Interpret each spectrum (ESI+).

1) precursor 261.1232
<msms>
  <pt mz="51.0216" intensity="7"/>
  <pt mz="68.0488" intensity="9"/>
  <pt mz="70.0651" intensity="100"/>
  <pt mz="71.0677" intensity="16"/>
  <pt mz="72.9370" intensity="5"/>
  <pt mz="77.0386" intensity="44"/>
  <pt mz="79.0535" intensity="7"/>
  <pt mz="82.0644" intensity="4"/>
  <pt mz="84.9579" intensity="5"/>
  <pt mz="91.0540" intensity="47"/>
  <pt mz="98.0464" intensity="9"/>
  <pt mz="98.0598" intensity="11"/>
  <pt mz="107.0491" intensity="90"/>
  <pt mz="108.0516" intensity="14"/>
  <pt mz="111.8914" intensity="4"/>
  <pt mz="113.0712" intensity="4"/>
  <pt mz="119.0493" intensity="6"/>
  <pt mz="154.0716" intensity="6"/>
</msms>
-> [M+H]+ of C14H16N2O3; probably cyclo(tyrosyl-prolyl), O=C1NC(Cc2ccc(O)cc2)C(=O)N2CCCC12 or a near isomer. Confidence 0.89. tR 150 s.
Chance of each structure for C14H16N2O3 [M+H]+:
89% cyclo(tyrosyl-prolyl), O=C1NC(Cc2ccc(O)cc2)C(=O)N2CCCC12
11% none of these

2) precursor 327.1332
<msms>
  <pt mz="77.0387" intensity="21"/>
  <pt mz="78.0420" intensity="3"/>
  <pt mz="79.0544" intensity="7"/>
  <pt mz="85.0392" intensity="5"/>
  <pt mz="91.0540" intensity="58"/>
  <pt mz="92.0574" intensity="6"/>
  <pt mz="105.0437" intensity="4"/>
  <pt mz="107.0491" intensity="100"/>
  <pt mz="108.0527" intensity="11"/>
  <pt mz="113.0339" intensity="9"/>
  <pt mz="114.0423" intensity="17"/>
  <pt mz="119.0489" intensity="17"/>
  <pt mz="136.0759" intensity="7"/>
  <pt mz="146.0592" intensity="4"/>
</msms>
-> [M+H]+ of C18H18N2O4; probably O=C1NC(Cc2ccc(O)cc2)C(=O)NC1Cc1ccc(O)cc1 or a near isomer. Confidence 0.75. tR 155 s.
Chance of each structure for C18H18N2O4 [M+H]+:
75% O=C1NC(Cc2ccc(O)cc2)C(=O)NC1Cc1ccc(O)cc1
4% 3,6-bis[(2-hydroxyphenyl)methyl]piperazine-2,5-dione, O=C1NC(Cc2ccccc2O)C(=O)NC1Cc1ccccc1O
21% none of these

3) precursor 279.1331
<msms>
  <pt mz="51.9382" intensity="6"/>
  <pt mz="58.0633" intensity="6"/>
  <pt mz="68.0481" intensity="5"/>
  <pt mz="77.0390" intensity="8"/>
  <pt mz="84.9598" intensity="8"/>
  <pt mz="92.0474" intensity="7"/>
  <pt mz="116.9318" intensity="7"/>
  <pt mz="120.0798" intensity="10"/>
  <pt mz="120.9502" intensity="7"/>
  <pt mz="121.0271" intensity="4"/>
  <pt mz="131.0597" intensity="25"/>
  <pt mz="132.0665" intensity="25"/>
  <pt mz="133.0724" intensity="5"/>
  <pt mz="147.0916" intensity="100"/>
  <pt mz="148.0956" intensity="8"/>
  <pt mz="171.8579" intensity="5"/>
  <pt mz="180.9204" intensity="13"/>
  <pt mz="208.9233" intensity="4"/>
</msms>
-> Neutral losses: C5H8O4 to 147.0916. Tentative composition C14H19N2O4+. Confidence 0.56. tR 159 s.
Chance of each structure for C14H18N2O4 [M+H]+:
47% alpha-ribazole, Cc1cc2ncn(C3OC(CO)C(O)C3O)c2cc1C
53% none of these

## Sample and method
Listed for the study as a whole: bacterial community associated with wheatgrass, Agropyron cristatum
Acquired on: Agilent iFunnel 6550 Q-ToF LC/MS System
Study design: Time-course study of the metabolic stability of control and wheatgrass-associated mixed microbial cultures.
Material: mixed microbial culture
Study: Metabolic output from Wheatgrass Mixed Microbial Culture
